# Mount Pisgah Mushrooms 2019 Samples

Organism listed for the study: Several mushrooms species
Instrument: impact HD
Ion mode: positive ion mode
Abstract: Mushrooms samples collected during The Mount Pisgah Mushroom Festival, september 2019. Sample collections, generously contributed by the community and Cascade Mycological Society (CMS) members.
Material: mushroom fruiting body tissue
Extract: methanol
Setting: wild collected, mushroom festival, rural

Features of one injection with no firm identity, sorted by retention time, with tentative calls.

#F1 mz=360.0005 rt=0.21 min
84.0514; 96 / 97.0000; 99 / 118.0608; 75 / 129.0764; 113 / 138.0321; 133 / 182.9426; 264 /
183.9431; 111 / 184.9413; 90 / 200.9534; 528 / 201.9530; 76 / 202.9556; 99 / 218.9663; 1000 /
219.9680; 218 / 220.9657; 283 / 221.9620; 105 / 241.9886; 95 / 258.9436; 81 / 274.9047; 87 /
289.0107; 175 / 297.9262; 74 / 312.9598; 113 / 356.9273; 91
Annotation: Reads as inorganic or metal-containing ion.

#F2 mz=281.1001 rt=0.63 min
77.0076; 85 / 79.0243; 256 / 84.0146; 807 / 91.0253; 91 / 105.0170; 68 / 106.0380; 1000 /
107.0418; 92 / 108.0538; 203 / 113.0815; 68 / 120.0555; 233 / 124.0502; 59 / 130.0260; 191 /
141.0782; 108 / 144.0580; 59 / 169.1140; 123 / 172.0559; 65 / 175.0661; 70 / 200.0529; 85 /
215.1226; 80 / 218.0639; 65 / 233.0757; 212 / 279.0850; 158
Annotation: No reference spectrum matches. No formula scored well. Low-mass fragments fit 124.0502 C5H6N3O+, 120.0555 C6H6N3+, 113.0815 C4H9N4+.

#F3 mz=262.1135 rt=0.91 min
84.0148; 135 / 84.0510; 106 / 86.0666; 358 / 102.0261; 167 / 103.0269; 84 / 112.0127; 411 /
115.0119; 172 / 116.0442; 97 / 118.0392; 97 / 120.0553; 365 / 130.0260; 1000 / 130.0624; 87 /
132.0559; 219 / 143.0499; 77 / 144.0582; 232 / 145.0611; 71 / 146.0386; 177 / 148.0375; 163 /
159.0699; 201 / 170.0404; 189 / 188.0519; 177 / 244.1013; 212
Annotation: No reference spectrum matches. No formula scored well. Losses from the precursor: H2O to 244.1013. Low-mass fragments fit 120.0553 C6H6N3+.

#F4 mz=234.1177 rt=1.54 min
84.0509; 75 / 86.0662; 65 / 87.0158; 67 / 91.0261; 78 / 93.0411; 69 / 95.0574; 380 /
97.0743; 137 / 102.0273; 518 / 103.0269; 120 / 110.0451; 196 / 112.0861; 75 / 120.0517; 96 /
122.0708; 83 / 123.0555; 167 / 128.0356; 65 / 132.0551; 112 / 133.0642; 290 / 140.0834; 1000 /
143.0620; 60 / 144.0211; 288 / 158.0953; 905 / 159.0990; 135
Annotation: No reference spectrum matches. No formula scored well.

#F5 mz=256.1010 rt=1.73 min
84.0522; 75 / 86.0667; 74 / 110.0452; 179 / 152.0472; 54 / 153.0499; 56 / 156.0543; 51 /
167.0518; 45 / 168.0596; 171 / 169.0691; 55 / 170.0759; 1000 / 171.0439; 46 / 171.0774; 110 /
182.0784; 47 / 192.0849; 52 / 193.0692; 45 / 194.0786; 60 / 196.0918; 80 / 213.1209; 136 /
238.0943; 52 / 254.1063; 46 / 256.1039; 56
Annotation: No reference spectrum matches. Tentative formulas, best first: C12H18NO3S+ (46% of fragment height). Top candidate: [M+H]+ of C12H17NO3S. Under C12H18NO3S+: assigned ions: 193.0692 C11H13OS+, 192.0849 C11H14NS+, 169.0691 C9H13OS+, 167.0518 C9H11OS+.

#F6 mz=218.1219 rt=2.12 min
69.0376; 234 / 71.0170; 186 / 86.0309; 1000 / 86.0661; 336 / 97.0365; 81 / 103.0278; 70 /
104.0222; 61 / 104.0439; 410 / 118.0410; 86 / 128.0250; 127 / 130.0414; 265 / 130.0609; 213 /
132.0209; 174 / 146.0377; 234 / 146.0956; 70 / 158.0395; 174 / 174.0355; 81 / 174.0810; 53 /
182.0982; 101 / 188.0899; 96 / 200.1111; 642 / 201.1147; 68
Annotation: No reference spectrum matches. No formula scored well. Losses from the precursor: H2O to 200.1111.

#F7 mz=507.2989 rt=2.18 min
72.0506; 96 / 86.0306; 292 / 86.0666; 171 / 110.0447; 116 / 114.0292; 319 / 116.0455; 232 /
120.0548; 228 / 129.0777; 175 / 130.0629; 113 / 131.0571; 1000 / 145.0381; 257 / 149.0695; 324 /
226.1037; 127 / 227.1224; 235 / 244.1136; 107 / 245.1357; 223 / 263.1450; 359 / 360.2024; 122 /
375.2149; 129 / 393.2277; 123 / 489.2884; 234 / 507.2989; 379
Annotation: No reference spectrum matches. No formula scored well. Losses from the precursor: H2O to 489.2884. Low-mass fragments fit 120.0548 C6H6N3+.

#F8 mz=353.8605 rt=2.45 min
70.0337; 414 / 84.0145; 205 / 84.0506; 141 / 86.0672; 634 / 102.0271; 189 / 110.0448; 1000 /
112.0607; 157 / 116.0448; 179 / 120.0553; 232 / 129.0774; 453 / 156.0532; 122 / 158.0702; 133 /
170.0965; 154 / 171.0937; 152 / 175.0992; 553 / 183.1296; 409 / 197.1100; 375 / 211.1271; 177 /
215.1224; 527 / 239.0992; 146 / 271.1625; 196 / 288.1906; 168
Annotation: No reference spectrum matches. No formula scored well. Low-mass fragments fit 120.0553 C6H6N3+.

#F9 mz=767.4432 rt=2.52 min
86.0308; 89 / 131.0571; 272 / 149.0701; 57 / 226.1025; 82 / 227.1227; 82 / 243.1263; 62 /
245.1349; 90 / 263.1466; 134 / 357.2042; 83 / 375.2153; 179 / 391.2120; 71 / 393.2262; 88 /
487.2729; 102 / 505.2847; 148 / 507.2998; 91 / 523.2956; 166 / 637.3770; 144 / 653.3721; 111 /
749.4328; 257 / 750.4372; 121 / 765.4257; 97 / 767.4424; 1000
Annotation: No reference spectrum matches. No formula scored well. Losses from the precursor: H2O to 749.4328.

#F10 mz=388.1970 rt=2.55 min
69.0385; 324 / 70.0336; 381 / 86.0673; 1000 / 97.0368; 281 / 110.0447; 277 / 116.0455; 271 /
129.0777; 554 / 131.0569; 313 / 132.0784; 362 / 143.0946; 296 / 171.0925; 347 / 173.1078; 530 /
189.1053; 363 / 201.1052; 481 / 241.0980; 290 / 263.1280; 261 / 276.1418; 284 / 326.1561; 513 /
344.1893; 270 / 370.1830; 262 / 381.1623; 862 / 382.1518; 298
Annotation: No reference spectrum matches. No formula scored well.

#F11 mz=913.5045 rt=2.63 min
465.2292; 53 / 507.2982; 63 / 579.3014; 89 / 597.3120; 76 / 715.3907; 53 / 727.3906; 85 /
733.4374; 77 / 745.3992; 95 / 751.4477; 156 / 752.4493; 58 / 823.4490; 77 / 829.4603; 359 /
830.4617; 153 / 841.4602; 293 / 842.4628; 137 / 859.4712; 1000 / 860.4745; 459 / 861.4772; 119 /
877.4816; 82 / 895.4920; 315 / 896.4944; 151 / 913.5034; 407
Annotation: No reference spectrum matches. No formula scored well. Losses from the precursor: H2O to 895.4920, 3 H2O to 859.4712, C6H10O5 to 751.4477.

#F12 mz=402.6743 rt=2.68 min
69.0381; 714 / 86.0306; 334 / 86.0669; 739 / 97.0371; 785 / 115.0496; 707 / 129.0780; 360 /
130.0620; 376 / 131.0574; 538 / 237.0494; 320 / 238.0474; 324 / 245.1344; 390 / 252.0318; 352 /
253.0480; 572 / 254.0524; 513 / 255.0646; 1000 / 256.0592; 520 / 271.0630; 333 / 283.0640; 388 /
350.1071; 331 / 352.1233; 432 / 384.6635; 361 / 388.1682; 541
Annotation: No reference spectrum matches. No formula scored well. Losses from the precursor: H2O to 384.6635. Low-mass fragments fit 115.0496 C4H7N2O2+.

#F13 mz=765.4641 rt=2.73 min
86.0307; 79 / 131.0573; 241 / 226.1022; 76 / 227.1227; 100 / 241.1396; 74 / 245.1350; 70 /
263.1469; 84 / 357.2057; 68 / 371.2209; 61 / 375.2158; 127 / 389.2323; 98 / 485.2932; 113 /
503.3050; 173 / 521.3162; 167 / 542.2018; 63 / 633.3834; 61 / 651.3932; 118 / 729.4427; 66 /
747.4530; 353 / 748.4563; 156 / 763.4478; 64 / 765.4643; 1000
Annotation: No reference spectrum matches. No formula scored well. Losses from the precursor: H2O to 747.4530, 2 H2O to 729.4427.

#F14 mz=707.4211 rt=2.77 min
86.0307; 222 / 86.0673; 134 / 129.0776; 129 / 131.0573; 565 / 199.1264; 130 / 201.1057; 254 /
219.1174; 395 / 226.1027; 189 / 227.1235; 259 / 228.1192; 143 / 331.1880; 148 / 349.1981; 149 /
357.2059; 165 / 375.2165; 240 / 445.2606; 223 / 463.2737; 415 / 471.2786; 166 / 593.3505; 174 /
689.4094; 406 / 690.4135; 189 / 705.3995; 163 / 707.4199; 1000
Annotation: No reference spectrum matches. No formula scored well. Losses from the precursor: H2O to 689.4094.

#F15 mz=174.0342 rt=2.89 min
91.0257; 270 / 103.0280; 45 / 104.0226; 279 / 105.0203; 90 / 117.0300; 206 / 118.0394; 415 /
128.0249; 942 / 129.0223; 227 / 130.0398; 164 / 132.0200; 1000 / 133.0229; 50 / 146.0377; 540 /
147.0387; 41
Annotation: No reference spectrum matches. No formula scored well.

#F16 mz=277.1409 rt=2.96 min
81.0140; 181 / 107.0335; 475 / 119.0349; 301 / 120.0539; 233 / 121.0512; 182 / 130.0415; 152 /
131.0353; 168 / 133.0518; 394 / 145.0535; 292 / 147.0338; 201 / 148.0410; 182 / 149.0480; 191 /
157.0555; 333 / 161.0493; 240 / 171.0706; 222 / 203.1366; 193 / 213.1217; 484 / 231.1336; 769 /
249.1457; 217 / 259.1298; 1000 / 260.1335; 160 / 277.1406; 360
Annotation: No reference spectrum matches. No formula scored well. Losses from the precursor: H2O to 259.1298, CO to 249.1457. Low-mass fragments fit 107.0335 C3H7O4+.

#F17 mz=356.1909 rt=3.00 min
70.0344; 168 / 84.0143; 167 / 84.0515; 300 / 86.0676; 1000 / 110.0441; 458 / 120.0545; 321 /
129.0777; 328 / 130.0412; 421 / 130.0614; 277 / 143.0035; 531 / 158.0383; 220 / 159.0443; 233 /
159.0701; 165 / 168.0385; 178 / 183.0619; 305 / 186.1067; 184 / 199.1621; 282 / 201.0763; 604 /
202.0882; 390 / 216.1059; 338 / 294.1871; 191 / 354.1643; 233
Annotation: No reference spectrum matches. No formula scored well.

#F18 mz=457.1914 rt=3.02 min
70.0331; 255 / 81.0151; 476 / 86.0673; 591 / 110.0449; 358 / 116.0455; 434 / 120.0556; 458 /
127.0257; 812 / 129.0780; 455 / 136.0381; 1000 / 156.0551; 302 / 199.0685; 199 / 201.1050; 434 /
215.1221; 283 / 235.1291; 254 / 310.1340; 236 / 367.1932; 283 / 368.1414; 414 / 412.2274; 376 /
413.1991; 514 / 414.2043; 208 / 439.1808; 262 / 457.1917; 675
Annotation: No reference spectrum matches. No formula scored well. Losses from the precursor: H2O to 439.1808, CO2 to 413.1991. Low-mass fragments fit 156.0551 C9H6N3+, 120.0556 C6H6N3+.

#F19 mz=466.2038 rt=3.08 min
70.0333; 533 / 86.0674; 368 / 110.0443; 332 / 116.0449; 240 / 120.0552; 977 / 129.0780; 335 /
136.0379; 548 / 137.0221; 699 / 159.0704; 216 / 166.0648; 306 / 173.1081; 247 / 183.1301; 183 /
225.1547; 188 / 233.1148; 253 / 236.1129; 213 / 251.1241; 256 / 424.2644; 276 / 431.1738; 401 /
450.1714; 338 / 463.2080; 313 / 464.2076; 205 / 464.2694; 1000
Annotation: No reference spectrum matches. No formula scored well. Low-mass fragments fit 120.0552 C6H6N3+.

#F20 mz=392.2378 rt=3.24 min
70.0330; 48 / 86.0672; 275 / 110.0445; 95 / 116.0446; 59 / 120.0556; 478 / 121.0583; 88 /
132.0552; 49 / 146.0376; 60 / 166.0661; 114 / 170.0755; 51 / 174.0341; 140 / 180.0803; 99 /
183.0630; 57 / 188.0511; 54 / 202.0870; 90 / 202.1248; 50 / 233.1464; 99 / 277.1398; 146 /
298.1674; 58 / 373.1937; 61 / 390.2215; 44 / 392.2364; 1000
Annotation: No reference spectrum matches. No formula scored well. Low-mass fragments fit 132.0552 C7H6N3+, 120.0556 C6H6N3+.

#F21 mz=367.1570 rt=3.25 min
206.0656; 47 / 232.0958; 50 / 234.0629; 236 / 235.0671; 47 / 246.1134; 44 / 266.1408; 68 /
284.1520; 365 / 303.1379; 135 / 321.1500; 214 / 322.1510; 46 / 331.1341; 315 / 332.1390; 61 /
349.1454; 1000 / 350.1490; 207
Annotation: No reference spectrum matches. No formula scored well. Losses from the precursor: H2O to 349.1454, 2 H2O to 331.1341, CH2O2 to 321.1500.

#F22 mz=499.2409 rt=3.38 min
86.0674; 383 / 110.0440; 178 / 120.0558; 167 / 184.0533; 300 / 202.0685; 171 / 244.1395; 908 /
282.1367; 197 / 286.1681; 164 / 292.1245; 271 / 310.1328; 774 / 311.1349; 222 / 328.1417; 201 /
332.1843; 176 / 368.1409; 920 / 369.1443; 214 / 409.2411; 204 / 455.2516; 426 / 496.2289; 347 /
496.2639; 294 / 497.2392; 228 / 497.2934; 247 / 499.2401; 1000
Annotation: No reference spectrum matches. No formula scored well. Losses from the precursor: CO2 to 455.2516.
